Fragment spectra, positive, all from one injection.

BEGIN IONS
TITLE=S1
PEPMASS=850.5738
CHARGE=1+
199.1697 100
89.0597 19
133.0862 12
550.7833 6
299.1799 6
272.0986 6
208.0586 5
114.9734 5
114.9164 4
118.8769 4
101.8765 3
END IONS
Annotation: [M+NH4]+ of C40H80O17; best candidate, uncertain: CCCCCCCCCC(=O)OCCOCCOCCOCCOCCOCCOCCOCCOCCOCCOCCOCCOCCOCCOCCO. It comes off at 586 s.
Chance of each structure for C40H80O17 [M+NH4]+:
CCCCCCCCCC(=O)OCCOCCOCCOCCOCCOCCOCCOCCOCCOCCOCCOCCOCCOCCOCCO 0.64
something else 0.36
Peaks:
299.1799 C23H23+
199.1697 C12H23O2+
133.0862 C6H13O3+
89.0597 C4H9O2+

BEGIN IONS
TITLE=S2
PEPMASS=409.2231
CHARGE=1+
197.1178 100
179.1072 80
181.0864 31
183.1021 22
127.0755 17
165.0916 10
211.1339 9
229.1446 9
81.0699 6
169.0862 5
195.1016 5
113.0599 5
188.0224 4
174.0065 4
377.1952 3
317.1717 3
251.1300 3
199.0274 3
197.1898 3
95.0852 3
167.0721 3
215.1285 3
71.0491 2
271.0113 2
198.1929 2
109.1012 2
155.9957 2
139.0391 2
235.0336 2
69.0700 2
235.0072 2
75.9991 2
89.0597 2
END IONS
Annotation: Best ion formula, uncertain: C22H33O7+. It comes off at 587 s.
Peaks:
197.1178 C11H17O3+
195.1016 C11H15O3+
183.1021 C10H15O3+
181.0864 C10H13O3+
179.1072 C11H15O2+
169.0862 C9H13O3+
165.0916 C10H13O2+
127.0755 C7H11O2+
113.0599 C6H9O2+
81.0699 C6H9+

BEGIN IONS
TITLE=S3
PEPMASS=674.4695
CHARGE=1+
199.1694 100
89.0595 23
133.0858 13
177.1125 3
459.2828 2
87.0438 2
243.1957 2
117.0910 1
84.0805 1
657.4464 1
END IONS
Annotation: Likely CCCCCCCCCC(=O)OCCOCCOCCOCCOCCOCCOCCOCCOCCOCCOCCO (C32H64O13, [M+NH4]+). Class: Fatty Acyls. It comes off at 588 s.
Chance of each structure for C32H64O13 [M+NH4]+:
CCCCCCCCCC(=O)OCCOCCOCCOCCOCCOCCOCCOCCOCCOCCOCCO 0.75
something else 0.25
Peaks:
199.1694 C12H23O2+ (*CCOC(=O)CCCCCCCCC)
133.0858 C6H13O3+ (*CCOCCOCCO)
89.0595 C4H9O2+ (*CCOCCO)

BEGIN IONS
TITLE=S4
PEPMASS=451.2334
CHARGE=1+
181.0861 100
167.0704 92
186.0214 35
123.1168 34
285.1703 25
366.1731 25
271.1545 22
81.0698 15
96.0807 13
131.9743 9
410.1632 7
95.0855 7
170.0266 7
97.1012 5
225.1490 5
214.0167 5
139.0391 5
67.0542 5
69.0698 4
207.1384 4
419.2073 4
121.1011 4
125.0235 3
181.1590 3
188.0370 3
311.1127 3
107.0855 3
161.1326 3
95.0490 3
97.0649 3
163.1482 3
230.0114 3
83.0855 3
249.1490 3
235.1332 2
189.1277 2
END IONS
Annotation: Best ion formula, uncertain: C24H35O8+. It comes off at 588 s.
Peaks:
285.1703 C15H25O5+ (loss of C9H10O3)
271.1545 C14H23O5+ (loss of C10H12O3)
225.1490 C13H21O3+
181.0861 C10H13O3+
167.0704 C9H11O3+
139.0391 C7H7O3+
123.1168 C9H15+
97.1012 C7H13+
95.0855 C7H11+
81.0698 C6H9+
69.0698 C5H9+
67.0542 C5H7+

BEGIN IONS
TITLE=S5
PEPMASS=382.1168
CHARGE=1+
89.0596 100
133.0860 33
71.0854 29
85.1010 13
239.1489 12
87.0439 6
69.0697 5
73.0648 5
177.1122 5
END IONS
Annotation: Candidate ion formulas, none certain: C14H24NO9S+ 0.82; C17H21ClN3O5+ 0.12. Assuming C14H24NO9S+: assigned ions: 177.1122 C8H17O4+, 133.0860 C6H13O3+, 89.0596 C4H9O2+, 87.0439 C4H7O2+, 85.1010 C6H13+, 73.0648 C4H9O+, 71.0854 C5H11+, 69.0697 C5H9+. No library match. It comes off at 589 s.

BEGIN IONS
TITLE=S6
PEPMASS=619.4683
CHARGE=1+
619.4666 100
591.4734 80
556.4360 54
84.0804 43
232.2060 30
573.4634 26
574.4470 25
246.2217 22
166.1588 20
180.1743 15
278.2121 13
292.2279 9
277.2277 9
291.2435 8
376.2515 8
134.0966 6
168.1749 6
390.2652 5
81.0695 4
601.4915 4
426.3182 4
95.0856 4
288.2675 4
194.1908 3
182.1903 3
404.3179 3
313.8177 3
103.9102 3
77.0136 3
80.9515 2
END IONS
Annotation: Best ion formula, uncertain: C36H63N2O6+. It comes off at 590 s.
Peaks:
619.4666 precursor
591.4734 C35H63N2O5+ (loss of CO)
574.4470 C35H60NO5+ (loss of CH3NO)
573.4634 C35H61N2O4+ (loss of CH2O2)
556.4360 C35H58NO4+ (loss of CH5NO2)
390.2652 C23H36NO4+
292.2279 C18H30NO2+
291.2435 C18H31N2O+
288.2675 C20H34N+
278.2121 C17H28NO2+
277.2277 C17H29N2O+
246.2217 C17H28N+
232.2060 C16H26N+
194.1908 C13H24N+
182.1903 C12H24N+
180.1743 C12H22N+
168.1749 C11H22N+
166.1588 C11H20N+
134.0966 C9H12N+
95.0856 C7H11+
84.0804 C5H10N+
81.0695 C6H9+

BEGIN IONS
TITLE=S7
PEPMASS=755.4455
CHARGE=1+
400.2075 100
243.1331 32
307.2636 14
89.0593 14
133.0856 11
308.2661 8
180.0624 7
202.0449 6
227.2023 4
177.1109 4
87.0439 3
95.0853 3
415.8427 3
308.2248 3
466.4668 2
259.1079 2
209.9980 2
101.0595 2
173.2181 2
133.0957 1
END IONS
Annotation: Fragments with one fitting formula: 133.0856 C6H13O3+, 89.0593 C4H9O2+. No confident formula. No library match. It comes off at 590 s.

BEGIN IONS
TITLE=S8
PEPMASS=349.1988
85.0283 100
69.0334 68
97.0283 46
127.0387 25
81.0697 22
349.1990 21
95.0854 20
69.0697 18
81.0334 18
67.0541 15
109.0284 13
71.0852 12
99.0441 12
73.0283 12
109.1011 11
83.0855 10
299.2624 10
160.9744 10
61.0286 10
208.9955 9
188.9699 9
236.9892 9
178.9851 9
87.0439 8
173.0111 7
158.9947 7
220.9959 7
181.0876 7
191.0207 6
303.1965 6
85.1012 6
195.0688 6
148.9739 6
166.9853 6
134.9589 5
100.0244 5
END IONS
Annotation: Best ion formula, uncertain: C18H30NaO5+. The call may need more than this one scan. It comes off at 592 s.
Peaks:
349.1990 precursor
127.0387 C6H7O3+
109.1011 C8H13+
109.0284 C6H5O2+
99.0441 C5H7O2+
97.0283 C5H5O2+
95.0854 C7H11+
87.0439 C4H7O2+
85.1012 C6H13+
85.0283 C4H5O2+
83.0855 C6H11+
81.0697 C6H9+
81.0334 C5H5O+
73.0283 C3H5O2+
71.0852 C5H11+
69.0697 C5H9+
69.0334 C4H5O+
67.0541 C5H7+
61.0286 C2H5O2+

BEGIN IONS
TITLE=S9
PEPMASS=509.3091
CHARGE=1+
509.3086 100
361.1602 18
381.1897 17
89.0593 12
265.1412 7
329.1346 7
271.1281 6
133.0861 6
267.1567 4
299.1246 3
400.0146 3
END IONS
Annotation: Best ion formula, uncertain: C26H46NaO8+. It comes off at 595 s.

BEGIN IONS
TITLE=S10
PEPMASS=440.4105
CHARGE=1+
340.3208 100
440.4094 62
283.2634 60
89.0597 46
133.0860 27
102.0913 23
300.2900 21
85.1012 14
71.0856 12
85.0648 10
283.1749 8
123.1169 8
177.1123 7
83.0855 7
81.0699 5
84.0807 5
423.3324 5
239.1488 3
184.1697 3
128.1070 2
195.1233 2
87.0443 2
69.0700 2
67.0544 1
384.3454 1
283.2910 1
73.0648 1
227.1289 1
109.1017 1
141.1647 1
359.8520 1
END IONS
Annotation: C27H54NO3+; most likely C27H53NO3 as [M+H]+. No structure assigned. It comes off at 598 s.
Chance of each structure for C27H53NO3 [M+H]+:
CCCCCCCCCCCCCCCC(=O)OCCN1C(C)(C)CC(O)CC1(C)C (in silico) 0.13
something else 0.87
Peaks:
440.4094 precursor
340.3208 C21H42NO2+ (loss of C6H12O)
300.2900 C18H38NO2+ (loss of C9H16O)
283.2634 C18H35O2+ (loss of C9H19NO)
123.1169 C9H15+
102.0913 C5H12NO+
85.1012 C6H13+
85.0648 C5H9O+
84.0807 C5H10N+
83.0855 C6H11+
81.0699 C6H9+
71.0856 C5H11+

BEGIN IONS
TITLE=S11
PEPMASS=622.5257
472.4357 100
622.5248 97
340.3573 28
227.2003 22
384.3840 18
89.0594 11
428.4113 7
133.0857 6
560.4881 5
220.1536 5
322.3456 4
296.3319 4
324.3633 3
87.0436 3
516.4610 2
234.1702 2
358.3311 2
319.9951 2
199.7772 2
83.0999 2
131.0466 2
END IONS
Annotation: C34H72NO8+; most likely C34H71NO8 as [M+H]+. No structure assigned. It comes off at 599 s.
Chance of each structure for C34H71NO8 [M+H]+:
CCCCCCCCCCCCCCCCCCN(CCOCCOCCOCCO)CCOCCOCCOCCO 0.17
something else 0.83
Peaks:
622.5248 precursor
560.4881 C32H66NO6+ (loss of C2H6O2)
472.4357 C28H58NO4+ (loss of C6H14O4)
384.3840 C24H50NO2+
340.3573 C22H46NO+
322.3456 C22H44N+
227.2003 C14H27O2+
220.1536 C10H22NO4+

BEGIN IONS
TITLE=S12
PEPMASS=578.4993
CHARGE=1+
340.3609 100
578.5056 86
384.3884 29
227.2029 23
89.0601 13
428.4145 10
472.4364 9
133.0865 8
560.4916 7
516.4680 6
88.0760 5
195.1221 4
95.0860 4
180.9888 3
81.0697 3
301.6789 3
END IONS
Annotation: Fragments with one fitting formula: 89.0601 C4H9O2+, 88.0760 C4H10NO+. No confident formula. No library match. It comes off at 599 s.

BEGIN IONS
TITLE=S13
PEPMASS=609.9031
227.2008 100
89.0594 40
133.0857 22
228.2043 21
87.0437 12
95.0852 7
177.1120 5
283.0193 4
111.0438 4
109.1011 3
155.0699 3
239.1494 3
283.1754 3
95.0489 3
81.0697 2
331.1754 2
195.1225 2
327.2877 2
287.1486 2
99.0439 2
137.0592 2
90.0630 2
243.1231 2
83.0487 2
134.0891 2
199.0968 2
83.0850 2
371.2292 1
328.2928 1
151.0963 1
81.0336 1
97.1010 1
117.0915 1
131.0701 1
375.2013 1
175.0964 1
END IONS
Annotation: Fragments with one fitting formula: 133.0857 C6H13O3+, 95.0852 C7H11+, 89.0594 C4H9O2+, 87.0437 C4H7O2+. No confident formula. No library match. It comes off at 601 s.

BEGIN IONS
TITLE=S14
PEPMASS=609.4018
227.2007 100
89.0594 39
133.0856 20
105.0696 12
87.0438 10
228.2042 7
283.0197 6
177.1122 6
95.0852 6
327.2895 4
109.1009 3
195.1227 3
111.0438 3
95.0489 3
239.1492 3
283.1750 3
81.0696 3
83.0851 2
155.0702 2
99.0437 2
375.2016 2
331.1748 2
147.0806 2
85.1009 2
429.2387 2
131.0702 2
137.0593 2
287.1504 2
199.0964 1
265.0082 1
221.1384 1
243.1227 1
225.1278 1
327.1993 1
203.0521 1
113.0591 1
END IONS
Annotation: Candidate ion formulas, none certain: C34H57O9+ 0.70. Top candidate: [M+H]+ of C34H56O9. Assuming C34H57O9+: main product ions: 227.2007 C14H27O2+, 105.0696 C8H9+, 95.0852 C7H11+, 87.0438 C4H7O2+. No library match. It comes off at 601 s.

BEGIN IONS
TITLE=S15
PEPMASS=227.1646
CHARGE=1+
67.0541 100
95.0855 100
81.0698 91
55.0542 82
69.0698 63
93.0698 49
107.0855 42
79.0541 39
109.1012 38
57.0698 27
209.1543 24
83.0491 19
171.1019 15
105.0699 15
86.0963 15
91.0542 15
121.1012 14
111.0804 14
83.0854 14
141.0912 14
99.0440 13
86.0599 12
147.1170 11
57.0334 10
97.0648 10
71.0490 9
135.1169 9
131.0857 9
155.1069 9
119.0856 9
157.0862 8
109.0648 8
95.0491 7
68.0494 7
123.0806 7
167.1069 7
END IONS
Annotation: Precursor loses H2O to 209.1543, C4H8 to 171.1019. Fragments with one fitting formula: 171.1019 C9H15O3+, 167.1069 C10H15O2+, 157.0862 C8H13O3+, 155.1069 C9H15O2+, 141.0912 C8H13O2+, 135.1169 C10H15+, 123.0806 C8H11O+, 121.1012 C9H13+, 111.0804 C7H11O+, 109.1012 C8H13+, 109.0648 C7H9O+, 107.0855 C8H11+, 99.0440 C5H7O2+, 97.0648 C6H9O+, 95.0855 C7H11+, 95.0491 C6H7O+, 93.0698 C7H9+, 83.0854 C6H11+, 83.0491 C5H7O+, 81.0698 C6H9+, 79.0541 C6H7+, 71.0490 C4H7O+, 69.0698 C5H9+, 67.0541 C5H7+, 57.0698 C4H9+, 57.0334 C3H5O+, 55.0542 C4H7+. No confident formula. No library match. It comes off at 602 s.

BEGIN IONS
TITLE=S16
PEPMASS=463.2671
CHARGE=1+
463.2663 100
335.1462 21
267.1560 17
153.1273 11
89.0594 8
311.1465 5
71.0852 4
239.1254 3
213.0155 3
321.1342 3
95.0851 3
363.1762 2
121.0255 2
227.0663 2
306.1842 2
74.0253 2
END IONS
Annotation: Best ion formula, uncertain: C24H40NaO7+. It comes off at 604 s.
Peaks:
463.2663 precursor
363.1762 C18H28NaO6+ (loss of C6H12O)
335.1462 C16H24NaO6+ (loss of C8H16O)
311.1465 C14H24NaO6+ (loss of C10H16O)
267.1560 C13H24NaO4+ (loss of C11H16O3)
239.1254 C11H20NaO4+
153.1273 C10H17O+
121.0255 C5H6NaO2+
95.0851 C7H11+
71.0852 C5H11+

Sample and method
Organism or sample type: Streptomyces coelicolor
MS platform: Orbitrap ID-X
Preparation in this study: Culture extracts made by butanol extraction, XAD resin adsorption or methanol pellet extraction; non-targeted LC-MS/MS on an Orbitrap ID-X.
Extract: ethyl acetate
Method: Orbitrap ID-X LC-MS/MS
Project: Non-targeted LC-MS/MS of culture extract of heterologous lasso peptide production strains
